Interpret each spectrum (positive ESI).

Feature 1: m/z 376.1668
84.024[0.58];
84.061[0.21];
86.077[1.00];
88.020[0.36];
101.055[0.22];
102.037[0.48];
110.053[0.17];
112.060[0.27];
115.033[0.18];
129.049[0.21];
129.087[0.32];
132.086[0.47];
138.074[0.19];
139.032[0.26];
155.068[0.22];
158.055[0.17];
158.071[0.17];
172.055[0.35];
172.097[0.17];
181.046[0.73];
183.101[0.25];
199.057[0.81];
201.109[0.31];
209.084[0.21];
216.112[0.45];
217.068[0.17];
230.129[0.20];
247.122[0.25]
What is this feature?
Best ion formula, uncertain: C19H23FN3O4+. This scan alone may not settle the call. tR 104 s.

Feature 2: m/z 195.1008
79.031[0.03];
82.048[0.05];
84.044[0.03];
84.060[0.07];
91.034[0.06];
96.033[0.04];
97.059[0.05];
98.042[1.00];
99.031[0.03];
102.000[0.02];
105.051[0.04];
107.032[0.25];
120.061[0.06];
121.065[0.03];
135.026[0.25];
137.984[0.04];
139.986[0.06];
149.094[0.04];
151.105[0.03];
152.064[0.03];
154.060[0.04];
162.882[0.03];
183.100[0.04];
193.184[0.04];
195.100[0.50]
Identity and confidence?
Best ion formula, uncertain: C11H15O3+. This scan alone may not settle the call. Some main peaks are unassigned, so the spectrum may be mixed. tR 123 s.

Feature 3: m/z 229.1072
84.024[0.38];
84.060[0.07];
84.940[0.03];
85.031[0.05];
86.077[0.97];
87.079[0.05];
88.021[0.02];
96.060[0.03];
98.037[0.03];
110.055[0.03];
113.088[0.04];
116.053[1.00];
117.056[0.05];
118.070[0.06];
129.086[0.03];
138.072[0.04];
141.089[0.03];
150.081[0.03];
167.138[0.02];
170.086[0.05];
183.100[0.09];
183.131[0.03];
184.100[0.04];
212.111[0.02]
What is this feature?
Best ion formula, uncertain: C11H17O5+. Possibly formed in the source. Some main peaks are unassigned, so the spectrum may be mixed. tR 121 s.

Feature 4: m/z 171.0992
78.976[0.04];
79.035[0.05];
80.926[0.03];
81.049[0.03];
82.046[0.07];
86.076[0.08];
89.018[0.03];
94.017[0.02];
98.078[0.09];
99.061[0.04];
100.058[0.11];
113.015[0.02];
114.027[0.03];
115.037[1.00] <C3H8NaO3+ (C4H8 lost)>;
115.943[0.02];
116.040[0.15];
125.120[0.03];
130.050[0.04];
140.032[0.03];
142.049[0.43];
143.033[0.02];
143.054[0.07];
145.064[0.05];
146.020[0.03];
158.046[0.04];
168.063[0.04];
171.100[0.06] <C7H16NaO3+ (precursor)>
Identity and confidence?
Best ion formula, uncertain: C7H16NaO3+. (p = 0.75). tR 119 s.
Structure candidates for C7H16O3 [M+Na]+, most likely first: 3-[(2-methylpropan-2-yl)oxy]propane-1,2-diol, CC(C)(C)OCC(O)CO: 0.29; 2-[(2-methylpropan-2-yl)oxy]propane-1,3-diol, CC(C)(C)OC(CO)CO: 0.06; not listed: 0.65

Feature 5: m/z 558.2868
86.039[0.22];
97.013[0.09] <CH5O5+>;
101.052[0.09];
127.068[0.11];
129.085[0.13];
130.033[0.15];
131.066[0.16];
143.064[0.20];
147.059[0.18];
155.065[0.14] <C3H11N2O5+>;
171.063[1.00];
172.067[0.25];
187.094[0.09];
188.054[0.28] <C5H8N4O4+•>;
240.086[0.12] <C11H14NO5+>;
247.100[0.23];
248.107[0.12] <C17H14NO+>;
256.170[0.10] <C17H22NO+>;
260.151[0.13] <C13H18N5O+>;
284.153[0.35] <C17H20N2O2+•>;
285.161[0.11] <C17H21N2O2+>;
290.088[0.09];
326.161[0.11] <C16H24NO6+>;
351.167[0.09];
412.222[0.09];
417.175[0.18];
430.221[0.42];
432.232[0.12]
Annotation?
Best ion formula, uncertain: C23H40N7O9+. This scan alone may not settle the call. (p = 0.52). tR 117 s.

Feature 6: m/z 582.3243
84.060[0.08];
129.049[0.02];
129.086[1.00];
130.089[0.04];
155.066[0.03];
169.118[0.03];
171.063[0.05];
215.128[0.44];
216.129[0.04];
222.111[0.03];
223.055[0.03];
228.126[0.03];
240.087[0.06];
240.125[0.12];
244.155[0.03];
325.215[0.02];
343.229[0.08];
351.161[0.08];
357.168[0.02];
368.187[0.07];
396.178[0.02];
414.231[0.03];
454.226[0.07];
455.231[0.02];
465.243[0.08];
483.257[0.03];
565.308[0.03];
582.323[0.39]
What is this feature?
The ion is C26H44N7O8+. This scan alone may not settle the call. tR 101 s.

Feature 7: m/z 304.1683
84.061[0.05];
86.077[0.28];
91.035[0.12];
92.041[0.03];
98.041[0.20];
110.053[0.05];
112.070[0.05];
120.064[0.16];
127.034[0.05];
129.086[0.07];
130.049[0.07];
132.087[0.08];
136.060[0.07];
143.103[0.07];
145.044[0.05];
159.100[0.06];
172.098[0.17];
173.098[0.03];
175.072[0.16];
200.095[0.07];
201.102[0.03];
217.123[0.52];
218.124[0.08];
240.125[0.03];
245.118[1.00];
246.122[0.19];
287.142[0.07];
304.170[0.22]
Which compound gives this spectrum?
Fragments with one fitting formula: 130.049 C5H8NO3+. Tentative formulas, best first: C14H27NO4P+ (33% of fragment height). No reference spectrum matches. tR 107 s.

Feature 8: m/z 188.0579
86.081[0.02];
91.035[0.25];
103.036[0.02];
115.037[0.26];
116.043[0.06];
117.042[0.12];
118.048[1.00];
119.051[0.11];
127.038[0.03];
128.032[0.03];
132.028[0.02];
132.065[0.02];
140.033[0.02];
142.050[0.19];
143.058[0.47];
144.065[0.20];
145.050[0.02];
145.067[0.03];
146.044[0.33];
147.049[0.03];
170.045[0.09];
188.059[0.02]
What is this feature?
No formula scored well. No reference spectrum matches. tR 110 s.

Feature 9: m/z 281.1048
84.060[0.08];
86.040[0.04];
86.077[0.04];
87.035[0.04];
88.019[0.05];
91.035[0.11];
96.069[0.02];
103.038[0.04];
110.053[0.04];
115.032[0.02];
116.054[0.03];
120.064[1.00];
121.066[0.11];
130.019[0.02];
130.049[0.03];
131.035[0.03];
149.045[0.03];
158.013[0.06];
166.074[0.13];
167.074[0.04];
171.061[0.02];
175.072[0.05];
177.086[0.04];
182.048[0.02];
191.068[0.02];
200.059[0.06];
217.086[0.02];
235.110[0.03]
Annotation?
Likely magnesium adduct ion: MgC11H19N3O2S+. (p = 0.56). tR 119 s.

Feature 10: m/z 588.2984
129.087[0.08];
157.046[0.03];
174.075[0.05];
185.041[0.05];
187.094[0.60];
188.057[0.06] <C8H6N5O+>;
188.097[0.04];
198.075[0.09] <C9H12NO4+>;
202.070[0.50];
203.074[0.06];
240.089[0.04] <C12H10N5O+>;
257.117[0.08] <C16H17O3+>;
258.096[0.04];
259.094[0.06];
267.099[0.04];
268.082[0.18];
275.130[0.04];
285.111[1.00];
286.112[0.11];
286.165[0.03];
303.122[0.36] <C17H19O5+>;
304.120[0.07];
330.171[0.04];
356.185[0.11];
357.169[0.05];
366.171[0.04];
374.202[0.03];
384.180[0.15]
Annotation?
Best ion formula, uncertain: C24H42N7O10+. This scan alone may not settle the call. (p = 0.74). tR 113 s.

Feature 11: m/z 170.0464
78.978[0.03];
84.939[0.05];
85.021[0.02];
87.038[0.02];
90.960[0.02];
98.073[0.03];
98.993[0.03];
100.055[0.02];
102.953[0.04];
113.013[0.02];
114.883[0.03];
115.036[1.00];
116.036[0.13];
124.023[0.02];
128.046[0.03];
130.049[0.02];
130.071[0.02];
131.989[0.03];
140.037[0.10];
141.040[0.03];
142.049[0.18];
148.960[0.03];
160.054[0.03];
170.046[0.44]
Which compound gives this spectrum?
Neutral losses: CH2O to 140.037. No formula scored well. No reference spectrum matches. tR 115 s.

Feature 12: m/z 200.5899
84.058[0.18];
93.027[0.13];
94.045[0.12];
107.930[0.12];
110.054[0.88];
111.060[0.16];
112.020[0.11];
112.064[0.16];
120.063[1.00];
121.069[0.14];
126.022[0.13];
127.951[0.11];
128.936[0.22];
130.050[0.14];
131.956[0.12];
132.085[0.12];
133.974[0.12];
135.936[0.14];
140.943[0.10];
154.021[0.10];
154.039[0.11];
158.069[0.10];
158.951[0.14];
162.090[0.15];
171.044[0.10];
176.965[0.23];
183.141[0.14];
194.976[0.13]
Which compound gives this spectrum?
No formula scored well. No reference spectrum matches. tR 109 s.

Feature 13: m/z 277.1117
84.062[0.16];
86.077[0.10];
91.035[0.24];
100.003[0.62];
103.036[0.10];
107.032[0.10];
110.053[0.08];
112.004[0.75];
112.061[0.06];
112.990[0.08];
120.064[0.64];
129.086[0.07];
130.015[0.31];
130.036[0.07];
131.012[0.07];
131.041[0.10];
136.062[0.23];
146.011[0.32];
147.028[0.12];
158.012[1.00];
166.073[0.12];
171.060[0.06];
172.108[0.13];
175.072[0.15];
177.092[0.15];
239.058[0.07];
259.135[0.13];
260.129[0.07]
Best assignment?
No formula scored well. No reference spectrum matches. tR 125 s.

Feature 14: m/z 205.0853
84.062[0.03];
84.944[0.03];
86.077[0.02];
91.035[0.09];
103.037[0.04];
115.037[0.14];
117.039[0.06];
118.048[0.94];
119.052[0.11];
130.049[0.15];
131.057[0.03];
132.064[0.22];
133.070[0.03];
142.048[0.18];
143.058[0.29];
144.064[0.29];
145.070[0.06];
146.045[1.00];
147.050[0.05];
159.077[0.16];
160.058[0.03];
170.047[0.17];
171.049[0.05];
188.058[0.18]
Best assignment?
Neutral losses: NH3 to 188.058, H2O + NH3 to 170.047. No formula scored well. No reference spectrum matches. tR 109 s.

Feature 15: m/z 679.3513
86.077[0.12];
110.055[0.39];
152.042[0.15];
155.075[0.52];
186.072[0.30] <C3H12N3O6+>;
188.058[0.15];
205.087[0.21] <C12H13O3+>;
244.118[0.92];
245.089[0.13];
249.091[0.17];
266.111[0.52];
267.118[0.28];
299.169[0.15];
300.163[0.14] <C7H22N7O6+>;
323.140[0.29];
354.186[0.12];
357.203[0.13];
373.192[0.18];
408.236[0.30];
409.230[0.23];
436.224[0.95];
437.222[0.21];
451.175[0.12];
530.200[0.12] <C25H30N4O9+•>;
597.247[0.12];
615.799[0.12];
664.229[0.14];
679.350[1.00] <C29H47N10O9+ (precursor)>
What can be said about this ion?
Best ion formula, uncertain: C29H47N10O9+. This scan alone may not settle the call. (p = 0.74). tR 119 s.
Structure candidates for C29H46N10O9 [M+H]+, most likely first: CC(C)CC(NC(=O)CNC(=O)C(CCC(N)=O)NC(=O)C(N)Cc1cnc[nH]1)C(=O)N1CCCC1C(=O)NC(CCC(N)=O)C(=O)O: 0.25; CC(NC(=O)C(NC(=O)C(Cc1cnc[nH]1)NC(=O)C(N)CCC(N)=O)C(C)C)C(=O)N1CCCC1C(=O)NC(CCC(N)=O)C(=O)O (in silico): 0.03; not listed: 0.72

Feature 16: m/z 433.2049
84.061[0.04];
86.040[0.03];
86.076[0.04];
102.036[0.02];
110.052[0.05];
118.047[0.03];
129.087[0.06];
144.065[0.05] <C6H10NO3+>;
146.045[0.26] <C5H8NO4+>;
157.082[0.02];
159.075[0.04] <C4H12N2NaO3+>;
170.051[0.04];
171.067[0.02];
183.133[0.02];
188.057[1.00] <C10H8N2O2+•>;
189.061[0.16];
201.110[0.02];
203.084[0.02];
205.085[0.16] <C12H13O3+>;
206.086[0.02]
What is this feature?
Best ion formula, uncertain: C19H30N4NaO6+. Another ion of the same compound would help confirm this. (p = 0.53). tR 122 s.

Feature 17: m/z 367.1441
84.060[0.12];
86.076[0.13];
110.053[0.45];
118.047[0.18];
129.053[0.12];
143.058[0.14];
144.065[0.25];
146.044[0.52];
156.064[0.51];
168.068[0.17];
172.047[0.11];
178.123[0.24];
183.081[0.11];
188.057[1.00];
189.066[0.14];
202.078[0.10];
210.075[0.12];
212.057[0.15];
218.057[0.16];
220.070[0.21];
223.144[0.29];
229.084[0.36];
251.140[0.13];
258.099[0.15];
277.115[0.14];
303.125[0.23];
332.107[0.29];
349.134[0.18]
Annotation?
Neutral losses: H2O to 349.134, H2O + NH3 to 332.107. Fragments with one fitting formula: 144.065 C6H10NO3+. No formula scored well. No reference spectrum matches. tR 105 s.

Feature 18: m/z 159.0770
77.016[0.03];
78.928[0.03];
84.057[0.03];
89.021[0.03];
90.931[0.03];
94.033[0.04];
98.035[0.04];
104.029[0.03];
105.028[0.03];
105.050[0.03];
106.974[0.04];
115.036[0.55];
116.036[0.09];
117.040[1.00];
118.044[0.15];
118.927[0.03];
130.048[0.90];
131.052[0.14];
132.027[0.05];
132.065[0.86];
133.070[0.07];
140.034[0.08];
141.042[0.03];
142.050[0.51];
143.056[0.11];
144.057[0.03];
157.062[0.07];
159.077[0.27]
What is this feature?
Best ion formula, uncertain: C6H11N2O3+. This spectrum alone may not be enough to confirm it. tR 112 s.

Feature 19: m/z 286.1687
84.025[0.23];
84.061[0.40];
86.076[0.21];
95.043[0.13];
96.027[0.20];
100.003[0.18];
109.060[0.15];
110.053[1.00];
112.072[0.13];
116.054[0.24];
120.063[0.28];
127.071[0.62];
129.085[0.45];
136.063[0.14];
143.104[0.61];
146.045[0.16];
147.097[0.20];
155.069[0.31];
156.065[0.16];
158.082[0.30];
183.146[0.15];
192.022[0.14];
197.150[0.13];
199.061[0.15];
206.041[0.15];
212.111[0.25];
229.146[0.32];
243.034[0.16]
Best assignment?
No formula scored well. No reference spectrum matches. tR 118 s.

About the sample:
Instrument: maXis
This injection: method: polar C18 reverse phase, positive ESI, maXis Q-ToF; extract: methanol; run type: medium control; strain: Prevotella histicola F0411; time: 72 h anaerobic incubation; medium: reinforced clostridial medium with bile salts
Title: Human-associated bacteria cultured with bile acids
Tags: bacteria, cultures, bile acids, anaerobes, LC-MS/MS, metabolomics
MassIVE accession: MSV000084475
